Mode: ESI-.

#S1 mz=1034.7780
168.0434 [2] 224.0689 [1]
255.2328 [28][C16H31O2-] 277.2172 [100][C18H29O2-]
279.2328 [87][C18H31O2-] 462.2983 [1]
480.3093 [2] 742.5381 [64][C41H77NO8P-]
Call: Tentative composition C60H109NO10P-.

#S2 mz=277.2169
59.0139 [1][C2H3O2-] 233.2276 [1][C17H29- loss of CO2]
259.2073 [1][C18H27O- loss of H2O] 277.2174 [100][C18H29O2- precursor]
Call: Likely formula C18H30O2 ([M-H]-, ion C18H29O2-).

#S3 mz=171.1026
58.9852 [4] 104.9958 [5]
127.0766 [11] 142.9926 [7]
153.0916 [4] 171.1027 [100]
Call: Composition C9H15O3-; not identified further.

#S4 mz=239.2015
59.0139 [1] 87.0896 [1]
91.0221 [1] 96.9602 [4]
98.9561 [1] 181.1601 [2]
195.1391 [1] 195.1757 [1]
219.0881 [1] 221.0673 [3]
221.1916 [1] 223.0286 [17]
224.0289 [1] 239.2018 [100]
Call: Composition C15H27O2-; not identified further. May be an in-source fragment.

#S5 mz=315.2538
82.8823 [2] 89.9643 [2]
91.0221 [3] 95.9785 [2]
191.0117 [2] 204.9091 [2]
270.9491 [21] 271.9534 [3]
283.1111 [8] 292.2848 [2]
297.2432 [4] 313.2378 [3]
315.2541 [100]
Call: Likely formula C18H36O4 ([M-H]-, ion C18H35O4-).

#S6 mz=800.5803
74.9302 [1] 81.9439 [2]
112.0427 [2] 132.8255 [2]
165.0402 [2] 242.0805 [3]
259.9044 [2] 260.1791 [1]
264.9365 [2] 277.2173 [82][C18H29O2-]
279.2325 [3] 283.2643 [100][C18H35O2-]
298.2833 [2] 378.8772 [2]
508.3405 [81][C25H51NO7P-] 552.3978 [2]
573.8806 [2] 743.5423 [3]
Call: Likely the lipid PC 36:2;O (C44H84NO9P, [M-H]-).

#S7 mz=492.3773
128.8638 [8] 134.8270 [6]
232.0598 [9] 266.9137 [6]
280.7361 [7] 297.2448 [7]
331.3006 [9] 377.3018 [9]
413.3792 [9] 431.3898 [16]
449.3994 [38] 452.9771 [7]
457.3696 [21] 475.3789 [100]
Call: Composition C30H51O5-; not identified further. The selected precursor is its M+1 isotope peak.

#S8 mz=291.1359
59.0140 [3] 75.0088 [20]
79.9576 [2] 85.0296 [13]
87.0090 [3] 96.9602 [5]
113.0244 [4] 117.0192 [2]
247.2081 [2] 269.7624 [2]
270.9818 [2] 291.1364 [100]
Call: Tentative formulas, best first: C13H24O5P- (65% of fragment height).

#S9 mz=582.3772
59.0139 [7][C2H3O2-] 224.0693 [1]
242.0802 [2] 283.2642 [100][C18H35O2-]
508.3408 [54][C25H51NO7P- loss of C3H6O2]
Call: A weak lead: LPC 18:0, C26H54NO7P, [M+CH3COO]-.

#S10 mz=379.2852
78.9588 [3] 96.9605 [2]
102.8740 [3] 127.9434 [3]
161.9914 [2] 179.2035 [3]
245.2831 [2] 317.2845 [13][C22H37O- loss of CH2O3]
335.2948 [13][C22H39O2- loss of CO2] 359.4453 [3]
361.2755 [20][C23H37O3- loss of H2O] 362.7100 [3]
379.2851 [100][C23H39O4- precursor]
Call: Likely formula C23H40O4 ([M-H]-, ion C23H39O4-).

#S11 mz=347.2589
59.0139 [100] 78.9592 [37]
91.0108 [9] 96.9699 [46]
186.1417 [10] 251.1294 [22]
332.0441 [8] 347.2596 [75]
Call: Composition C22H35O3-; not identified further.

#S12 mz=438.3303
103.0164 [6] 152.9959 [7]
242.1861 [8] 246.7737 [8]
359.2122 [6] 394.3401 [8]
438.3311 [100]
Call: Composition C26H45O5-; not identified further. The selected precursor is its M+1 isotope peak.

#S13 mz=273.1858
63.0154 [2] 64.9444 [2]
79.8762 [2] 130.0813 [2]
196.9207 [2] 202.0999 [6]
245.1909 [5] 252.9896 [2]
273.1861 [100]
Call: Tentative composition C18H25O2-.

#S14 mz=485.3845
53.9323 [4] 74.0373 [1]
96.9602 [1] 120.1579 [1]
169.1235 [7][C10H17O2-] 187.1342 [2][C10H19O3-]
189.0386 [1] 224.0618 [9]
279.2326 [2][C18H31O2-] 297.2432 [10][C18H33O3-]
313.2368 [2] 314.8013 [1]
315.2543 [18][C18H35O4-] 351.1639 [2]
405.3729 [1][C27H49O2- loss of CH4O4] 449.3634 [4][C28H49O4- loss of 2 H2O]
467.3741 [15][C28H51O5- loss of H2O] 485.3847 [100][C28H53O6- precursor]
Call: Likely formula C28H54O6 ([M-H]-, ion C28H53O6-).
Possible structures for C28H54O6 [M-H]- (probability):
CCCCCCCCC(OC(=O)CC(C)CCCC(C)(C)O)C(O)CCCCCCCC(=O)O (0.17)
CCCCCCCCC(O)C(CCCCCCCC(=O)O)OC(=O)CC(C)CCCC(C)(C)O (0.08)
not listed (0.75)

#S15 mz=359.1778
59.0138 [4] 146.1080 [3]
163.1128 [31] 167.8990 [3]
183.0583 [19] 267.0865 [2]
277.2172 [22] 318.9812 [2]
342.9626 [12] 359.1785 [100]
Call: Unknown.

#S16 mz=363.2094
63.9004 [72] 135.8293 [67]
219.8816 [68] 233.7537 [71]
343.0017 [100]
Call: Composition C22H32ClO2-; not identified further. Another ion of the same compound would help confirm this.

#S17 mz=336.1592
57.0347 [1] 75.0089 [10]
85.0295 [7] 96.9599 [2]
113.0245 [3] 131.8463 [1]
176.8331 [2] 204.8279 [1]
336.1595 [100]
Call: Tentative formulas, best first: C21H22NO3- (65% of fragment height).

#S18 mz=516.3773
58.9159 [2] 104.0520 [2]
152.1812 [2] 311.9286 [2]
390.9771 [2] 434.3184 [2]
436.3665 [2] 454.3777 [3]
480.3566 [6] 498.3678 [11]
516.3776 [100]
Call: Composition C32H51O5-; not identified further. The selected precursor is its M+1 isotope peak.

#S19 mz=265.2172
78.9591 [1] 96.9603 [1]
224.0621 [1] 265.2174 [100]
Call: Tentative composition C17H29O2-.

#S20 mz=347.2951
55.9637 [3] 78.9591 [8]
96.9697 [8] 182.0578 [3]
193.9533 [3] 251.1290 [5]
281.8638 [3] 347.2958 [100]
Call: Tentative composition C23H39O2-.

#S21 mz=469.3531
92.1161 [2] 96.9359 [2]
127.1132 [9][C8H15O-] 171.1031 [7][C9H15O3-]
211.0369 [2] 279.2336 [4][C18H31O2-]
297.2434 [29][C18H33O3-] 313.2384 [7][C18H33O4-]
315.2540 [9][C18H35O4-] 360.9911 [3]
389.3466 [2] 389.3790 [10]
425.3640 [58][C26H49O4- loss of CO2] 428.9765 [7]
433.3685 [19] 451.3796 [27]
469.3527 [100][C27H49O6- precursor]
Call: Tentative composition C27H49O6-.
Possible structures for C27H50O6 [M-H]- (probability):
12-hydroxy-2-(9-oxononanoyloxy)octadecanoic acid, CCCCCCC(O)CCCCCCCCCC(OC(=O)CCCCCCCC=O)C(=O)O (0.14)
not listed (0.86)

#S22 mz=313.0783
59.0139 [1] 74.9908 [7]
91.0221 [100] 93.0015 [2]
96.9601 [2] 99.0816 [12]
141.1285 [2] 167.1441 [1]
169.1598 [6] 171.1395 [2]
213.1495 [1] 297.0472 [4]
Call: Tentative formulas, best first: C11H21O6S2- (96% of fragment height); C14H18ClN2O2S- (75% of fragment height). Top candidate: [M-H]- of C11H22O6S2. Under C11H21O6S2-: assigned ions: 169.1598 C11H21O-, 99.0816 C6H11O-, 91.0221 C3H7OS-, 74.9908 C2H3OS-.

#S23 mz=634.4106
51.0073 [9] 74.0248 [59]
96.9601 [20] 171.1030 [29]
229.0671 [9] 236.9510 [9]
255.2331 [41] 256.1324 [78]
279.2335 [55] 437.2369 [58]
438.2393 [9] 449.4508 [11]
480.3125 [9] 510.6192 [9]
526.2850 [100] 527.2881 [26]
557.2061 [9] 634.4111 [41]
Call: No annotation.

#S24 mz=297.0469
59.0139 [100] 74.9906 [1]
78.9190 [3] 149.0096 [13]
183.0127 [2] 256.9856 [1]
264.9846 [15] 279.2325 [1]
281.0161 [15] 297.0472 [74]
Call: Tentative formulas, best first: C10H17O6S2- (72% of fragment height); C10H9N4O7- (63% of fragment height). Top candidate: [M-H]- of C10H18O6S2. Under C10H17O6S2-: assigned ions: 281.0161 C9H13O6S2-, 59.0139 C2H3O2-.

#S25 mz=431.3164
62.9593 [1] 123.8753 [1]
180.1154 [1][C11H16O2-•] 282.9953 [3]
322.0471 [1] 369.3164 [4][C26H41O- loss of CH2O3]
387.3275 [7][C26H43O2- loss of CO2] 390.9799 [1]
410.9860 [1] 413.3063 [6][C27H41O3- loss of H2O]
431.3171 [100][C27H43O4- precursor]
Call: Likely formula C27H44O4 ([M-H]-, ion C27H43O4-).
Possible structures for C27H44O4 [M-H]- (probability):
5-(2-dodecylphenyl)nonanedioic acid, CCCCCCCCCCCCc1ccccc1C(CCCC(=O)O)CCCC(=O)O (0.19)
CC(CCCC(C)C1CCC2C3C(O)CC4CC(=O)CCC4(C)C3CCC12C)C(=O)O (0.09)
not listed (0.72)
